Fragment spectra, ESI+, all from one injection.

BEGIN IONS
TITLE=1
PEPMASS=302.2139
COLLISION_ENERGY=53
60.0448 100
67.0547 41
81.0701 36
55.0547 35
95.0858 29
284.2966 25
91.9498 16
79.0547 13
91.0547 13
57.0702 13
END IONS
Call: Ion formula probably C16H32NO2S+. Confidence 0.74. The spectrum may be mixed. RT = 6.9 min.
Fragment ions: 95.0858 C7H11+; 91.0547 C7H7+; 81.0701 C6H9+; 79.0547 C6H7+; 67.0547 C5H7+; 60.0448 C2H6NO+; 57.0702 C4H9+; 55.0547 C4H7+

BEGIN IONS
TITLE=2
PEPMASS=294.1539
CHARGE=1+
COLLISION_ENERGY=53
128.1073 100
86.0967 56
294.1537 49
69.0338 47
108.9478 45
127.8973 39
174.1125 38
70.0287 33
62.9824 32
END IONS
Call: Ion formula probably C12H24NO7+. Confidence 0.65. RT = 7.1 min.
Chance of each structure for C12H23NO7 [M+H]+: CC(C)CC(NC1OC(CO)C(O)C(O)C1O)C(=O)O: 5%; 2-[(2,3,4,5-tetrahydroxyoxan-2-yl)methylamino]hexanoic acid, CCCCC(NCC1(O)OCC(O)C(O)C1O)C(=O)O: 4%; CC(C)CC(N)C(=O)OC1C(O)C(O)OC(CO)C1O: 4%; not listed: 87%
Fragment ions: 294.1537 precursor; 174.1125 C8H16NO3+ loss of C4H8O4; 128.1073 C7H14NO+ loss of C5H10O6; 86.0967 C5H12N+; 70.0287 C3H4NO+; 69.0338 C4H5O+

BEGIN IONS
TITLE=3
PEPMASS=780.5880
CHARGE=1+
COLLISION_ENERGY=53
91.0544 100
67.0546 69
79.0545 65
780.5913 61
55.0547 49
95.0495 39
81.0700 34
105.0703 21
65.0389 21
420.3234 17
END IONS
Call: Ion formula probably C45H83NO7P+. Confidence 0.59. RT = 6.9 min.
Fragment ions: 780.5913 precursor; 420.3234 C26H44O4+•; 105.0703 C8H9+; 95.0495 C6H7O+; 91.0544 C7H7+; 81.0700 C6H9+; 79.0545 C6H7+; 67.0546 C5H7+; 65.0389 C5H5+; 55.0547 C4H7+

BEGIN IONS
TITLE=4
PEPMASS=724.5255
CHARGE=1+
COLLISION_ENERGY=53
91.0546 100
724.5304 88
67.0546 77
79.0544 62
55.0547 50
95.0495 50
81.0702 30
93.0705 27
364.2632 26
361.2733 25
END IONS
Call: Likely formula C41H74NO7P ([M+H]+, ion C41H75NO7P+). Class: Glycerophospholipids. Confidence 0.96. RT = 6.9 min.
Fragment ions: 724.5304 precursor; 364.2632 C18H39NO4P+; 95.0495 C6H7O+; 93.0705 C7H9+; 91.0546 C7H7+; 81.0702 C6H9+; 79.0544 C6H7+; 67.0546 C5H7+; 55.0547 C4H7+

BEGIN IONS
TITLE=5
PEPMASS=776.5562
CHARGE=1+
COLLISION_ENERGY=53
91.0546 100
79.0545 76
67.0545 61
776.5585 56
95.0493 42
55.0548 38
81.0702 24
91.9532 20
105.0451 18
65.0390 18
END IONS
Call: Ion formula probably C45H79NO7P+. Confidence 0.59. RT = 6.9 min.
Fragment ions: 776.5585 precursor; 95.0493 C6H7O+; 91.0546 C7H7+; 81.0702 C6H9+; 79.0545 C6H7+; 67.0545 C5H7+; 65.0390 C5H5+; 55.0548 C4H7+

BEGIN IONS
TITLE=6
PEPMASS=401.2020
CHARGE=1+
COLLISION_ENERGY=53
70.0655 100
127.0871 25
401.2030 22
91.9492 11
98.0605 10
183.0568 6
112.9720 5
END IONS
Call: Tentative formulas, best first: C17H29N4O7+, score 0.41. RT = 7.3 min

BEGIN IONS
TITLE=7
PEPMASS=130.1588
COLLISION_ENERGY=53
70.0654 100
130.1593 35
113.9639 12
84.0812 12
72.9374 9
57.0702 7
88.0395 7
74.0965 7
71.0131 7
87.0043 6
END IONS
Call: Composition C8H20N+; not identified further. This scan alone may not settle the call. The spectrum may be mixed. RT = 6.8 min

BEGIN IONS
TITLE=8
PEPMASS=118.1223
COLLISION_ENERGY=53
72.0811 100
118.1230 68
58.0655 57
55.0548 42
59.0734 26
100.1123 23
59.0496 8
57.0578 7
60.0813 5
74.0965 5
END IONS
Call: [M+H]+ of C6H15NO, probably N,N-Diethylethanolamine, CCN(CC)CCO. Class: Organonitrogen compounds. Confidence 0.78. The spectrum may be mixed. RT = 7.5 min.
Chance of each structure for C6H15NO [M+H]+: N,N-Diethylethanolamine, CCN(CC)CCO: 78%; not listed: 22%
Fragment ions: 118.1230 precursor; 100.1123 C6H14N+ loss of H2O; 74.0965 C4H12N+ loss of C2H4O; 72.0811 C4H10N+ loss of C2H6O; 60.0813 C3H10N+ loss of C3H6O; 59.0496 C3H7O+ loss of C3H9N; 58.0655 C3H8N+ loss of C3H8O; 55.0548 C4H7+ loss of C2H9NO

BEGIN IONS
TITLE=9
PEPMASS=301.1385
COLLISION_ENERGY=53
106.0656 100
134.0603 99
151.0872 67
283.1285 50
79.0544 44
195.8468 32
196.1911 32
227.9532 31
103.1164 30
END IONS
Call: Ion formula probably C13H21N2O6+. Confidence 0.72. RT = 7.1 min.
Fragment ions: 151.0872 C8H11N2O+ loss of C5H10O5; 134.0603 C8H8NO+ loss of C5H13NO5; 106.0656 C7H8N+ loss of C6H13NO6; 79.0544 C6H7+

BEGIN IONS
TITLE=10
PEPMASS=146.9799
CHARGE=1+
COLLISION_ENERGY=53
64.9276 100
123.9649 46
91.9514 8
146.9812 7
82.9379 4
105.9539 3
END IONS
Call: Reads as inorganic or metal-containing ion. Confidence 0.80. RT = 7.5 min

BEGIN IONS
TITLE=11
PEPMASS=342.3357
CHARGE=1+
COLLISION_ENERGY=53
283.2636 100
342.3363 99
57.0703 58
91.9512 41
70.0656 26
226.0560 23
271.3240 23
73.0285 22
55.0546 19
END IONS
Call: [M]+ of C21H44NO2; a weak lead is hexadecanoylcholine, CCCCCCCCCCCCCCCC(=O)OCC[N+](C)(C)C or something close to it. Confidence 0.51. RT = 7.3 min.
Chance of each structure for C21H44NO2 [M]+: hexadecanoylcholine, CCCCCCCCCCCCCCCC(=O)OCC[N+](C)(C)C: 39%; not listed: 61%
Fragment ions: 342.3363 precursor; 283.2636 C18H35O2+ loss of C3H9N; 73.0285 C3H5O2+; 70.0656 C4H8N+; 57.0703 C4H9+; 55.0546 C4H7+

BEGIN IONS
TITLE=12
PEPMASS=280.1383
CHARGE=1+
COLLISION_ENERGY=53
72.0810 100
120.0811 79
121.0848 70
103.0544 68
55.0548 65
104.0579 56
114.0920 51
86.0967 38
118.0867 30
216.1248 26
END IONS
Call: Likely formula C11H21NO7 ([M+H]+, ion C11H22NO7+). This scan alone may not settle the call. Confidence 0.84. RT = 7.2 min.
Chance of each structure for C11H21NO7 [M+H]+: CC(C)C(NC1OC(CO)C(O)C(O)C1O)C(=O)O: 14%; CC(C)C(NC(C=O)C(O)C(O)C(O)CO)C(=O)O: 11%; Fructosyl valine, CC(C)C(NC1(CO)OC(CO)C(O)C1O)C(=O)O: 4%; CC(C)C(N)C(=O)OC(C=O)C(O)C(O)C(O)CO: 3%; not listed: 68%
Fragment ions: 120.0811 C8H10N+ loss of C3H12O7; 118.0867 C5H12NO2+ loss of C6H10O5; 114.0920 C6H12NO+ loss of C5H10O6; 103.0544 C8H7+ loss of C3H15NO7; 86.0967 C5H12N+ loss of C6H10O7; 72.0810 C4H10N+; 55.0548 C4H7+

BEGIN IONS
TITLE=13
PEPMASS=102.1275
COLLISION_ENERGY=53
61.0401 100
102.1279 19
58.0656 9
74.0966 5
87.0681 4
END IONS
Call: Composition C6H16N+; not identified further. Some main peaks are unassigned, so the spectrum may be mixed. The spectrum may be mixed. RT = 7.4 min

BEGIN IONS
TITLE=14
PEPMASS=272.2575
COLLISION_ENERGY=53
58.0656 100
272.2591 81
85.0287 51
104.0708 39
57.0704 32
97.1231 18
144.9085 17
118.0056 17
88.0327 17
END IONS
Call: [M+H]+ of C16H33NO2; a weak lead is 2-(Dodecyldimethylammonio)acetate, CCCCCCCCCCCC[N+](C)(C)CC(=O)[O-] or something close to it. Class: Carboxylic acids and derivatives. Confidence 0.62. RT = 6.8 min.
Chance of each structure for C16H33NO2 [M+H]+: 2-(Dodecyldimethylammonio)acetate, CCCCCCCCCCCC[N+](C)(C)CC(=O)[O-]: 62%; not listed: 38%
Fragment ions: 272.2591 precursor; 104.0708 C4H10NO2+ loss of C12H24; 85.0287 C4H5O2+ loss of C12H29N; 58.0656 C3H8N+; 57.0704 C4H9+

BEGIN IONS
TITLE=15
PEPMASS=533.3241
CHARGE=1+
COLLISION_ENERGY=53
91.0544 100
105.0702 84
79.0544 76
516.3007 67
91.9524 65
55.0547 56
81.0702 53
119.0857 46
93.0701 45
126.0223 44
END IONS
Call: [M+NH4]+ of C26H45NO7S; probably Taurocholic acid, CC(CCC(=O)NCCS(=O)(=O)O)C1CCC2C3C(O)CC4CC(O)CCC4(C)C3CC(O)C12C or a near isomer. Confidence 0.73. RT = 6.9 min.
Chance of each structure for C26H45NO7S [M+NH4]+: CC(CCC(=O)O)C1CCC2C3C(O)CC4CC(NCCS(=O)(=O)O)CCC4(C)C3CC(O)C12C: 6%; Taurocholic acid, CC(CCC(=O)NCCS(=O)(=O)O)C1CCC2C3C(O)CC4CC(O)CCC4(C)C3CC(O)C12C: 4%; taurohyocholic acid, CC(CCC(=O)NCCS(=O)(=O)O)C1CCC2C3C(O)C(O)C4CC(O)CCC4(C)C3CCC12C: 3%; not listed: 87%
Fragment ions: 516.3007 C26H46NO7S+ loss of NH3; 126.0223 C2H8NO3S+; 119.0857 C9H11+; 105.0702 C8H9+; 93.0701 C7H9+; 91.0544 C7H7+; 81.0702 C6H9+; 79.0544 C6H7+; 55.0547 C4H7+

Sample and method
Organism or sample type: Rattus norvegicus
Mass spectrometer: Thermo Q Exactive Orbitrap
Study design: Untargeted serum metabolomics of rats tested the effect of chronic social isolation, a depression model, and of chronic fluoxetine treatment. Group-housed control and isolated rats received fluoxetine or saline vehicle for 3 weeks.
Sample: material: serum; dose: 15 mg/kg/day; health: control (group housed); treatment: fluoxetine; time: 3 weeks treatment
Dataset: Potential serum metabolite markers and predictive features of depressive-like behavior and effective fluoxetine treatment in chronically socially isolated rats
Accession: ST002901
